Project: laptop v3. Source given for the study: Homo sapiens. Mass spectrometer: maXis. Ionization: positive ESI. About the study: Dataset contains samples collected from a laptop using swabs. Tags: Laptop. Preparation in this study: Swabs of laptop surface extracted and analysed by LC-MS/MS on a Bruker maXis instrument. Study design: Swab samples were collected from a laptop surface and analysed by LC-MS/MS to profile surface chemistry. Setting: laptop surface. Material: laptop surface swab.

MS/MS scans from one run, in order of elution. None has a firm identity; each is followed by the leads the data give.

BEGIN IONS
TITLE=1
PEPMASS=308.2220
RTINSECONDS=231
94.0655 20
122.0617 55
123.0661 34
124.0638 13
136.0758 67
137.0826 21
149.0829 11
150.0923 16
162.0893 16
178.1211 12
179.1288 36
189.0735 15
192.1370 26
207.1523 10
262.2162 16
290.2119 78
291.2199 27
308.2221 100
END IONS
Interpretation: Likely formula C18H29NO3 ([M+H]+, ion C18H30NO3+).

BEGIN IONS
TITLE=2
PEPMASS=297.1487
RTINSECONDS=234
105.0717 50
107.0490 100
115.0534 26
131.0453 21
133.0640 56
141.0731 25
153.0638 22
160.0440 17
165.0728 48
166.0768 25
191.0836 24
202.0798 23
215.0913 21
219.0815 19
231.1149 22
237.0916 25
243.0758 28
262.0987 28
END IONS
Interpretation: Likely formula C19H20O3 ([M+H]+, ion C19H21O3+). Some main peaks are unassigned, so the spectrum may be mixed.

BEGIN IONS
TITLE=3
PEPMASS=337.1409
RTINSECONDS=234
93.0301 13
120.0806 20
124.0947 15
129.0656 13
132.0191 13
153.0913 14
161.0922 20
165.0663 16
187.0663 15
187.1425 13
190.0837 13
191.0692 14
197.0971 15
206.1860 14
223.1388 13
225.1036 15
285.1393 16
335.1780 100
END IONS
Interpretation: Fragments with one fitting formula: 129.0656 C5H9N2O2+, 120.0806 C8H10N+. Commonly read as 120.0806 (phenylalanine immonium), though other structures fit.

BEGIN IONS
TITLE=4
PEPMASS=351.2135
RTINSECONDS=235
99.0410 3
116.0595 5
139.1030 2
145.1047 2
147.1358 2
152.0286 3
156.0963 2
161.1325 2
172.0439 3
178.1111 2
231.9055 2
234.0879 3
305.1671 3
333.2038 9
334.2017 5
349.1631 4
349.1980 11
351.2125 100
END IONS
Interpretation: Tentative composition C18H32NaO5+. This spectrum alone may not be enough to confirm it.

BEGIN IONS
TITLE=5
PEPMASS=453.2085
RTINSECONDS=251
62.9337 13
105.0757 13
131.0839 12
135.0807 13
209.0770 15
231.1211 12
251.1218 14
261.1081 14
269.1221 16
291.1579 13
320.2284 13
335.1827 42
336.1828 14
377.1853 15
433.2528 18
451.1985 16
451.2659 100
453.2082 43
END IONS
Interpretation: Tentative composition C24H31F2O6+.

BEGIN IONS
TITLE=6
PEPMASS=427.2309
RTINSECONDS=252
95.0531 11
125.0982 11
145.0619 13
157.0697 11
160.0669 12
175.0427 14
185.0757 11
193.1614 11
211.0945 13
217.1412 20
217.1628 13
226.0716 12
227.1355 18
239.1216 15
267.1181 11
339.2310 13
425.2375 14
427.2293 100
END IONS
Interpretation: Tentative composition C20H36NaO8+. Another ion of the same compound would help confirm this. Some main peaks are unassigned, so the spectrum may be mixed.

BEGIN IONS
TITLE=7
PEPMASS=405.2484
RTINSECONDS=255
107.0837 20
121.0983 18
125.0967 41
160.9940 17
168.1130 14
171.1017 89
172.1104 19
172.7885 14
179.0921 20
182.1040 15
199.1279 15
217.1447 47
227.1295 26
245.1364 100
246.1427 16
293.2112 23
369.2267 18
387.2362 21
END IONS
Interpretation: Tentative composition C20H37O8+.

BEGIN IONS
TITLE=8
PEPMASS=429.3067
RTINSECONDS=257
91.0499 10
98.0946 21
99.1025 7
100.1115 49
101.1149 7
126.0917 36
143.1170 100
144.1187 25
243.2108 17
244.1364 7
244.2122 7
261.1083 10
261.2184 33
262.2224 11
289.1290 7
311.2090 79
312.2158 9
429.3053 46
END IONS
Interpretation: Fragments with one fitting formula: 126.0917 C7H12NO+, 100.1115 C6H14N+.

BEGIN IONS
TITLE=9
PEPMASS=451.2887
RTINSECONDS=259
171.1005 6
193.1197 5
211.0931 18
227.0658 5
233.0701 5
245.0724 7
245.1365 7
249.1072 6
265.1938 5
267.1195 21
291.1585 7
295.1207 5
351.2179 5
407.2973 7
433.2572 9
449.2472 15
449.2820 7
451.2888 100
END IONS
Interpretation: Mass differences fit CO2 to 407.2973.

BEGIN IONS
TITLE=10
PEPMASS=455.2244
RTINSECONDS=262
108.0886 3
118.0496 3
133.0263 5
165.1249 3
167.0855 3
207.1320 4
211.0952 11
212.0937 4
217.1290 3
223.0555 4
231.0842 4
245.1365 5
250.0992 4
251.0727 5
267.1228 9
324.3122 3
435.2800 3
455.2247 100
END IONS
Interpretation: Tentative composition C21H36NaO9+. A better scan would help confirm this.

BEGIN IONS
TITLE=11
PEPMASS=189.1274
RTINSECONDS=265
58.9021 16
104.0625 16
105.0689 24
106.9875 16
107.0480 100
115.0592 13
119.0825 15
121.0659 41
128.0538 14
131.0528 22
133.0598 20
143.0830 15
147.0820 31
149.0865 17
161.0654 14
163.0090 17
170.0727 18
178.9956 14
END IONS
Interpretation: Likely formula C13H16O ([M+H]+, ion C13H17O+). Some main peaks are unassigned, so the spectrum may be mixed.

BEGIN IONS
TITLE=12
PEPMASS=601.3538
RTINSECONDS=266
78.8742 5
103.0527 5
107.0484 100 C7H7O+
108.0522 10
133.0643 12 C9H9O+
147.0798 13 C10H11O+
149.1010 6
163.1161 5
189.1264 31 C13H17O+
265.1248 4
283.1694 27 C19H23O2+
284.1758 6
585.3198 4 C37H45O6+ loss of CH4
598.3200 4
599.3641 7
END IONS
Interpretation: Tentative composition C38H49O6+. A better scan would help confirm this. Confidence 0.75.
Ranked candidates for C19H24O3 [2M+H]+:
0.30 Centrolobol, Oc1ccc(CCCCC(O)CCc2ccc(O)cc2)cc1
0.70 not listed

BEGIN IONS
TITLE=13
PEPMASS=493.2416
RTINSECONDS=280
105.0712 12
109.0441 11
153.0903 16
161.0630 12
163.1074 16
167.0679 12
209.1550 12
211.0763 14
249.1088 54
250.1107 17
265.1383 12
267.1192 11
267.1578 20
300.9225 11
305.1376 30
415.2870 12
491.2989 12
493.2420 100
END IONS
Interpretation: Fragments with one fitting formula: 163.1074 C6H15N2O3+.

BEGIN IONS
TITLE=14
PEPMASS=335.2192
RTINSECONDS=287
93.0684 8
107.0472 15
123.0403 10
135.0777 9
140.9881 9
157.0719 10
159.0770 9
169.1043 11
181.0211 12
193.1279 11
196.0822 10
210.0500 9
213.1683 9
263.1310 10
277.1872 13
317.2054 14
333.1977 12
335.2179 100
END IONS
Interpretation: Tentative composition C18H32NaO4+. A better scan would help confirm this.

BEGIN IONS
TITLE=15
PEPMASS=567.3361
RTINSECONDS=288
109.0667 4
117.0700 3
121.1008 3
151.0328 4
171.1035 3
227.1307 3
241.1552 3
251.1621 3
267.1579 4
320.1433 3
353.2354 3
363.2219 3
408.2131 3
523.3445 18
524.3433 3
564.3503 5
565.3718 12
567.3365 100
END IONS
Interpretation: Mass differences fit CO2 to 523.3445. Fragments with one fitting formula: 121.1008 C9H13+, 117.0700 C9H9+.

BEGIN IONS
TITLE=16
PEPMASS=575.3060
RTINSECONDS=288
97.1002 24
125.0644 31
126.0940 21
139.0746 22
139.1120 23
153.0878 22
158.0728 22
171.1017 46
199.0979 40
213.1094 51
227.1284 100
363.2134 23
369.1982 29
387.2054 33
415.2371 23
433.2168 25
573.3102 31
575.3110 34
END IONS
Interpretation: Tentative composition C28H47O12+. A better scan would help confirm this.

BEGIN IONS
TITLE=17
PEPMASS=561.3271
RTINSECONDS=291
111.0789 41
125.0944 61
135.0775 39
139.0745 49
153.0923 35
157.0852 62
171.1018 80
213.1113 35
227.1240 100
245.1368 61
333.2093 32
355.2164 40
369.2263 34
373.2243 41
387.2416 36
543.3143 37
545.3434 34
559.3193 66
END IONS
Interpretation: Tentative composition C28H49O11+. A better scan would help confirm this.

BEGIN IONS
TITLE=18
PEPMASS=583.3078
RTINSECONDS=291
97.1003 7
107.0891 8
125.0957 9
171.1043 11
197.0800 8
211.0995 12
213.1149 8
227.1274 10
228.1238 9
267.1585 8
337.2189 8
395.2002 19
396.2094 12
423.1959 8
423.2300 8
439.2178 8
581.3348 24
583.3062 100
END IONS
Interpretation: Tentative composition C28H48NaO11+. Another ion of the same compound would help confirm this.

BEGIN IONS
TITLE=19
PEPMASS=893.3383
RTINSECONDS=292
117.0339 12 C8H5O+
137.0612 25
145.0281 15 C9H5O2+
149.0641 11
151.0756 10 C9H11O2+
163.0744 11 C10H11O2+
177.0539 100 C10H9O3+
178.0565 10
188.0875 10
189.0892 10
201.0534 11 C12H9O3+
203.1098 11
205.0468 10
247.0767 12 C17H11O2+
297.1090 18
351.2191 18
355.1160 10 C20H19O6+
891.5332 10
END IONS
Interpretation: Likely formula C50H52O15 ([M+H]+, ion C50H53O15+). A better scan would help confirm this. Confidence 0.75.

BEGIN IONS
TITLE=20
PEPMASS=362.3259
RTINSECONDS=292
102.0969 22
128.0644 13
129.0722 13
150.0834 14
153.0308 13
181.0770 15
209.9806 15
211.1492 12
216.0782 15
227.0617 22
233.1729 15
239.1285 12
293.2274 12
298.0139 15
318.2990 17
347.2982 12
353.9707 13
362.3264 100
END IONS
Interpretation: Tentative composition C20H44NO4+. A better scan would help confirm this. Some main peaks are unassigned, so the spectrum may be mixed.

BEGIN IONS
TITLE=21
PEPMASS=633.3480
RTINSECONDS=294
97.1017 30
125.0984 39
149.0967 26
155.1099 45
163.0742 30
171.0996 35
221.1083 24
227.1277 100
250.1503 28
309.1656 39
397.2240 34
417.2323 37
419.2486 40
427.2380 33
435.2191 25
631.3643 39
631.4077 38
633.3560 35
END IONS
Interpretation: Fragments with one fitting formula: 149.0967 C10H13O+, 97.1017 C7H13+.

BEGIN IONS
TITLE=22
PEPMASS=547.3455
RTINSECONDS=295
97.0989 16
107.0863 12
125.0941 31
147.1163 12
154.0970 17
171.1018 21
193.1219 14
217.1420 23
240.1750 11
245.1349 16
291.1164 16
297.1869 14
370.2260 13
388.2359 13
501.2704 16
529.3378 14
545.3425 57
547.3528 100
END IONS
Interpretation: Fragments with one fitting formula: 154.0970 C7H12N3O+, 147.1163 C11H15+, 107.0863 C8H11+.

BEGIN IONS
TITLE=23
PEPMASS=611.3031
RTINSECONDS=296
97.0975 3
107.0850 3 C8H11+
125.0942 7 C6H14NaO+
157.0885 3
171.1002 6
197.0773 5 C8H14NaO4+
211.0934 12 C9H16NaO4+
227.1275 7 C12H19O4+
293.2067 3 C16H30NaO3+
401.2209 3
415.2303 3
423.1983 27 C20H32NaO8+ loss of C9H16O4
424.1977 7
437.2110 12
438.2165 5
591.3630 3
609.3529 5
611.3035 100 C29H48NaO12+ precursor
END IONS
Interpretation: Tentative composition C29H48NaO12+.

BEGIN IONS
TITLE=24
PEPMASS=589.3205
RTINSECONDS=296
97.0985 12
107.0851 18 C8H11+
111.0793 11
125.0955 40 C8H13O+
153.0907 25 C9H13O2+
157.0867 17 C8H13O3+
171.0999 52
172.1063 12
213.1118 48 C11H17O4+
227.1281 100 C12H19O4+
228.1315 27
365.1931 10
383.2034 33
397.2197 16 C21H33O7+ loss of C8H16O5
401.2156 31 C20H33O8+ loss of C9H16O4
415.2301 25 C21H35O8+ loss of C8H14O4
553.2996 17 C29H45O10+ loss of 2 H2O
571.3113 15 C29H47O11+ loss of H2O
END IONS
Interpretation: Tentative composition C29H49O12+.

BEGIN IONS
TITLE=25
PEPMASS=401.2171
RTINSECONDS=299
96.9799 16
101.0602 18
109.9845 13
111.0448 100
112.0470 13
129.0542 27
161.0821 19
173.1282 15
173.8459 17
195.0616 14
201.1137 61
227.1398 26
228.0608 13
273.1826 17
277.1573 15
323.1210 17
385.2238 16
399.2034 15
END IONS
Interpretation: Tentative composition C20H33O8+.
